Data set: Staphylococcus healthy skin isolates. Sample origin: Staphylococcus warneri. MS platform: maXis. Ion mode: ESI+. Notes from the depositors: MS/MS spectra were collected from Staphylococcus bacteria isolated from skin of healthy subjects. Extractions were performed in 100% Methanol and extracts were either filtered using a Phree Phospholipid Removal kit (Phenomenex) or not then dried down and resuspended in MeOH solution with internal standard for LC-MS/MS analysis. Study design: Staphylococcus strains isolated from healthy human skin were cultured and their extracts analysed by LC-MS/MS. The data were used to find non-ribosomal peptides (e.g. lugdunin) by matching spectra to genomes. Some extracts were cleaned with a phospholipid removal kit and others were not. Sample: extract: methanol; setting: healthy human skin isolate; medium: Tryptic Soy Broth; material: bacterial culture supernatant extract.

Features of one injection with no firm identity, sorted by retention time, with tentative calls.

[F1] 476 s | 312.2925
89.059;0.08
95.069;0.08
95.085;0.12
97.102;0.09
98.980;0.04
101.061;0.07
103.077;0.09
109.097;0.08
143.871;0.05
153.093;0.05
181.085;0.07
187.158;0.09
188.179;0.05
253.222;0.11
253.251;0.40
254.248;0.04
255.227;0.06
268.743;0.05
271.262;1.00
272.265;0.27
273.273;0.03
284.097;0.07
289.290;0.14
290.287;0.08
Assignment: Best ion formula, uncertain: C19H38NO2+. A better scan would help confirm this.
Fragment ions: m/z 271.262 C17H35O2+ (C2H3N lost) | m/z 254.248 C16H32NO+ (C3H6O lost) | m/z 253.251 C17H33O+ (C2H5NO lost) | m/z 103.077 C5H11O2+ | m/z 101.061 C5H9O2+ | m/z 97.102 C7H13+ | m/z 95.085 C7H11+

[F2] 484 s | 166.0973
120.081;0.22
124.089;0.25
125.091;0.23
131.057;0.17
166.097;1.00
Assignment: Best ion formula, uncertain: C8H12N3O+. A better scan would help confirm this.

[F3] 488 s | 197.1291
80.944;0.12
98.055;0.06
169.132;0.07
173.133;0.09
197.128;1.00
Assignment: Best ion formula, uncertain: C10H17N2O2+. A better scan would help confirm this.

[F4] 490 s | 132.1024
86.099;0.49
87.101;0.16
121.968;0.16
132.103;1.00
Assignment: Ion formula C6H14NO2+; adduct and structure open. A better scan would help confirm this.

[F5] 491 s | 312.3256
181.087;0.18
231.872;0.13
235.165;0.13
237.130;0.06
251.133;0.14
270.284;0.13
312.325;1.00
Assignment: Best ion formula, uncertain: C20H42NO+. A better scan would help confirm this.

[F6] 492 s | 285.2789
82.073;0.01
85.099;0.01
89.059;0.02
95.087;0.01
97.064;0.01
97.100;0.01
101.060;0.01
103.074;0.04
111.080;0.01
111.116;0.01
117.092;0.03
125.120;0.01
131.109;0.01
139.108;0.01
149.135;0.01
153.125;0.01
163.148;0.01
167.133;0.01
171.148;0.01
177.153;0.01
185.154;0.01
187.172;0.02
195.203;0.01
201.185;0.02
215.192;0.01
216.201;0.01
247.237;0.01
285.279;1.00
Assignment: [M+H]+ of C18H36O2; a weak lead is Methyl heptadecanoate, CCCCCCCCCCCCCCCCC(=O)OC or something close to it.

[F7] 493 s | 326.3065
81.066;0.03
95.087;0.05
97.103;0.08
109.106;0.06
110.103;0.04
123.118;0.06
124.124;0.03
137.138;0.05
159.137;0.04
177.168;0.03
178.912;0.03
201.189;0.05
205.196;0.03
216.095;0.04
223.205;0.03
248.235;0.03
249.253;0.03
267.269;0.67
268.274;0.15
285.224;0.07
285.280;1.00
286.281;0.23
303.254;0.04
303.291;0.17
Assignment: Best ion formula, uncertain: C20H40NO2+.
Fragment ions: m/z 285.280 C18H37O2+ (C2H3N lost) | m/z 267.269 C18H35O+ (C2H5NO lost) | m/z 123.118 C9H15+ | m/z 95.087 C7H11+

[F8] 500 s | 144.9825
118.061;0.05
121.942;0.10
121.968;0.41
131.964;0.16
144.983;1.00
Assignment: Ion formula C5H2N2NaS+; adduct and structure open. A better scan would help confirm this.
